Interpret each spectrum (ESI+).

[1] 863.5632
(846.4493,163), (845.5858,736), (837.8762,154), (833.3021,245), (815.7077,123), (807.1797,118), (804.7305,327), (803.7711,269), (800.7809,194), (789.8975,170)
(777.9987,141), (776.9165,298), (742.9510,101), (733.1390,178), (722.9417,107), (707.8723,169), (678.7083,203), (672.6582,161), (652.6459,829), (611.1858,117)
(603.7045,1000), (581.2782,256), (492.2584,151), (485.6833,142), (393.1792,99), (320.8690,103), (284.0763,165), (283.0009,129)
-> Ion formula probably C45H84O13P+. Another ion of the same compound would help confirm this. Much of the strong signal is not assigned to this ion. Elutes at 49.7 min.

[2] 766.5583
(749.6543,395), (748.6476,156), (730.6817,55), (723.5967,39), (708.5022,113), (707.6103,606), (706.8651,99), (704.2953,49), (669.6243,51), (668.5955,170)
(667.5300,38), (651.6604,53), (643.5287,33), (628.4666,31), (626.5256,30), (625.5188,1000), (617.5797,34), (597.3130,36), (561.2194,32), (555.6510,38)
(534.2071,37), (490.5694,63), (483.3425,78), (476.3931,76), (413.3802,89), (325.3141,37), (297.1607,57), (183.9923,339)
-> Ion formula probably C40H81NO10P+. Elutes at 49.8 min.

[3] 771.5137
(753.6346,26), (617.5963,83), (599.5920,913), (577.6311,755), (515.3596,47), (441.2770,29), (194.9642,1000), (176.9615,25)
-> Ion formula probably C42H76O10P+. A better scan would help confirm this. Much of the strong signal is not assigned to this ion. Elutes at 49.8 min.

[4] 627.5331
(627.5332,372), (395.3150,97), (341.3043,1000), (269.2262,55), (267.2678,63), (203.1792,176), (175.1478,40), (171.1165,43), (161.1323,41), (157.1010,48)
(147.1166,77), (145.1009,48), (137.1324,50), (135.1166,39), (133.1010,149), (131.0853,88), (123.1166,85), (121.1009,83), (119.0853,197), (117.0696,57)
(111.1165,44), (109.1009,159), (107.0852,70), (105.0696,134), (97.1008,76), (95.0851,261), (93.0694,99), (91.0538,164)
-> Ion formula probably C41H71O4+. Elutes at 49.8 min.
Peak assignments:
91.0538 C7H7+
93.0694 C7H9+
95.0851 C7H11+
97.1008 C7H13+
105.0696 C8H9+
107.0852 C8H11+
109.1009 C8H13+
111.1165 C8H15+
117.0696 C9H9+
119.0853 C9H11+
121.1009 C9H13+
123.1166 C9H15+
131.0853 C10H11+
133.1010 C10H13+
137.1324 C10H17+
145.1009 C11H13+
147.1166 C11H15+
157.1010 C12H13+
161.1323 C12H17+
171.1165 C13H15+
203.1792 C15H23+
267.2678 C18H35O+
269.2262 C20H29+
341.3043 C21H41O3+
395.3150 C24H43O4+
627.5332 C41H71O4+ precursor

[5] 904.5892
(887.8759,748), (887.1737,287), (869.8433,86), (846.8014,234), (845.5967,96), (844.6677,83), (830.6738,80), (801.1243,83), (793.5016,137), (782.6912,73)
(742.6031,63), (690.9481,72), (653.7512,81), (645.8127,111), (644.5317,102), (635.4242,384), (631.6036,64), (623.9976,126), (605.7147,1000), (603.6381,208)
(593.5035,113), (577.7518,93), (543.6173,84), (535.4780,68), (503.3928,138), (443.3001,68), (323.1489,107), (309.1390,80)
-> Ion formula probably C47H87NO13P+. Elutes at 49.9 min.

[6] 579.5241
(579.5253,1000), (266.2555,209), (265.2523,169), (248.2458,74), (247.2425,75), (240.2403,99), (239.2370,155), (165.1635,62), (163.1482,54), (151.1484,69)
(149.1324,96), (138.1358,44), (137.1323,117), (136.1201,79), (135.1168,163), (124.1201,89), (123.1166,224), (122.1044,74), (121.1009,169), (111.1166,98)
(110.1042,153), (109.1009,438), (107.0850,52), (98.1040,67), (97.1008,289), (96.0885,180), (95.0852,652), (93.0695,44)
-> Low-mass fragments fit 165.1635 C12H21+, 163.1482 C12H19+, 151.1484 C11H19+, 149.1324 C11H17+, 137.1323 C10H17+, 135.1168 C10H15+, 123.1166 C9H15+, 121.1009 C9H13+, 111.1166 C8H15+, 109.1009 C8H13+, 107.0850 C8H11+, 97.1008 C7H13+, 95.0852 C7H11+, 93.0695 C7H9+. Formula candidates: C39H67N2O+ (score 0.10, explains 66%). Elutes at 50.0 min.

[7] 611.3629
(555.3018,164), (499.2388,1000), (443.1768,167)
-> Ion formula probably C40H52O3P+. Likely class: Benzene and substituted derivatives. Elutes at 50.0 min.
Peak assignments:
443.1768 C28H28O3P+
499.2388 C32H36O3P+
555.3018 C36H44O3P+ loss of C4H8
Ranked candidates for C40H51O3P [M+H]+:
CC(C)(C)c1ccc(OP(Oc2ccc(-c3ccccc3)cc2)Oc2ccc(C(C)(C)C)cc2C(C)(C)C)c(C(C)(C)C)c1 (in silico), p=10%
something else, p=90%

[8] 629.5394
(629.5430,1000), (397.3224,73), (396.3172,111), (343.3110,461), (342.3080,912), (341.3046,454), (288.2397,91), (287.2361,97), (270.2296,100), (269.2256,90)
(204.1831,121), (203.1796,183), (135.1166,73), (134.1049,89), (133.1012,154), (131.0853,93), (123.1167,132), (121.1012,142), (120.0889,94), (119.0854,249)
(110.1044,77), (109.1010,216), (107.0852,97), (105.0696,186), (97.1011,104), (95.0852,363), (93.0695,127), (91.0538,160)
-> Ion formula probably C41H71O4+. The selected precursor is its M+2 isotope peak. Elutes at 50.0 min.

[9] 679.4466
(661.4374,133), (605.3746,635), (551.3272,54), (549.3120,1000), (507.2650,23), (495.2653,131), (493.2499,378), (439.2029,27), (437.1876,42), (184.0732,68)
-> Precursor loses H2O to 661.4374. Formula candidates: C44H59N2O4+ (score 0.52, explains 93%). The first would be C44H58N2O4 as [M+H]+. Assuming C44H59N2O4+: assigned ions: 661.4374 C44H57N2O3+, 605.3746 C40H49N2O3+, 549.3120 C36H41N2O3+, 495.2653 C32H35N2O3+, 493.2499 C32H33N2O3+. Elutes at 50.2 min.

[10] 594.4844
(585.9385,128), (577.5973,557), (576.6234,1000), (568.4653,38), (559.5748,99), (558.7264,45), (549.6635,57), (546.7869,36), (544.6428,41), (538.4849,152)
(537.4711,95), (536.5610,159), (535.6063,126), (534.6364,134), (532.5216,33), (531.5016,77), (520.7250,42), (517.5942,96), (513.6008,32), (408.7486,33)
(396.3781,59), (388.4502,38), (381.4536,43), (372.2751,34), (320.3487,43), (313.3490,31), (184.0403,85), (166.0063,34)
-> The ion is C32H69NO6P+. A better scan would help confirm this. Elutes at 50.4 min.

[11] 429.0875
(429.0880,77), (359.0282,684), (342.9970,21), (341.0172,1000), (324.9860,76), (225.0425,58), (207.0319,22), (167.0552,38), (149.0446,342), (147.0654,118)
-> Likely siloxane background ion. Elutes at 50.4 min.

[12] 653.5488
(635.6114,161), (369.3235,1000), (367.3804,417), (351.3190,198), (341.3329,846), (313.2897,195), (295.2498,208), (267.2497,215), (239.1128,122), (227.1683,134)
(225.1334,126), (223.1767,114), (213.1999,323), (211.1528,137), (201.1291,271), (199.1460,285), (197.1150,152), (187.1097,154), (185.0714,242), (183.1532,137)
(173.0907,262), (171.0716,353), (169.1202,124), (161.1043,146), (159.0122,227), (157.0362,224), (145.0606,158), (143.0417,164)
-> The ion is C43H73O4+. A better scan would help confirm this. Elutes at 50.4 min.

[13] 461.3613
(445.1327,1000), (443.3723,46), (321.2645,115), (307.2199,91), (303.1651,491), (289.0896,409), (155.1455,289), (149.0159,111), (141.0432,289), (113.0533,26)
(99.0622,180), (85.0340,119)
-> The ion is C29H49O4+. A better scan would help confirm this. Much of the strong signal is not assigned to this ion. Elutes at 50.4 min.

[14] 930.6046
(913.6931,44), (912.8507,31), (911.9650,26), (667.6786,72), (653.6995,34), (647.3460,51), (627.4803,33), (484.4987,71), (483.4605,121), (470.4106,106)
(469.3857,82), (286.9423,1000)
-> A weak lead: PI 40:5, C49H85O13P, [M+NH4]+. Elutes at 50.5 min.
Peak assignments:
286.9423 C5H4O12P+
469.3857 C28H53O5+

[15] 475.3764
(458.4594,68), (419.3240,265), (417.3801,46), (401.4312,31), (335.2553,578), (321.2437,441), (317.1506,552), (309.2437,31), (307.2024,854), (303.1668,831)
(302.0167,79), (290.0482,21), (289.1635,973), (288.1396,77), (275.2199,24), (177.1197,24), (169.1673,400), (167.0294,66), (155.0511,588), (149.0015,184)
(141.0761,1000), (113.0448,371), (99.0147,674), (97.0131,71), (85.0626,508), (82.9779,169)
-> Ion formula probably C30H51O4+. A better scan would help confirm this. Much of the strong signal is not assigned to this ion. Elutes at 50.7 min.

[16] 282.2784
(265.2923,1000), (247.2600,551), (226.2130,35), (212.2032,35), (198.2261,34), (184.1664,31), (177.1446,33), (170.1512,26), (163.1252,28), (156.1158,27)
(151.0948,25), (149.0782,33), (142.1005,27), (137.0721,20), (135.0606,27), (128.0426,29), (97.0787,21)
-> Ion formula probably C18H36NO+. Much of the strong signal is not assigned to this ion. Elutes at 50.7 min.

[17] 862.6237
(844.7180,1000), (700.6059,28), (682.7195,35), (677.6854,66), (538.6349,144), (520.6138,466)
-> The ion is C46H88NO13+. A better scan would help confirm this. Much of the strong signal is not assigned to this ion. Elutes at 50.8 min.

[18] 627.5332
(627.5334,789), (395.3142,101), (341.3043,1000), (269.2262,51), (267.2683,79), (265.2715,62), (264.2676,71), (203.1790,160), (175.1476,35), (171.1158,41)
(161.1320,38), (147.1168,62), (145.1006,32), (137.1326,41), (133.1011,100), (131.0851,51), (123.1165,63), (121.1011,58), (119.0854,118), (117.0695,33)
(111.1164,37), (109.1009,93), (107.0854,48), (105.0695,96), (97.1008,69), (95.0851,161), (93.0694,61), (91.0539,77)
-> Ion formula probably C41H71O4+. Elutes at 51.1 min.
Peak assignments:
91.0539 C7H7+
93.0694 C7H9+
95.0851 C7H11+
97.1008 C7H13+
105.0695 C8H9+
107.0854 C8H11+
109.1009 C8H13+
119.0854 C9H11+
121.1011 C9H13+
123.1165 C9H15+
131.0851 C10H11+
133.1011 C10H13+
137.1326 C10H17+
147.1168 C11H15+
171.1158 C13H15+
203.1790 C15H23+
267.2683 C18H35O+
269.2262 C20H29+
341.3043 C21H41O3+
395.3142 C24H43O4+
627.5334 C41H71O4+ precursor

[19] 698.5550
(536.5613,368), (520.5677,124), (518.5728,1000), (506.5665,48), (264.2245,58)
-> The ion is C40H76NO8+. A better scan would help confirm this. Much of the strong signal is not assigned to this ion. Elutes at 51.2 min.

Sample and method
Organism: Homo sapiens
Instrument: LTQ Orbitrap Velos
Method: lipidomics, positive mode
Treatment: icMERS-CoV infection
Material: Calu-3 2B4 cells
Time: 7 hours
Study: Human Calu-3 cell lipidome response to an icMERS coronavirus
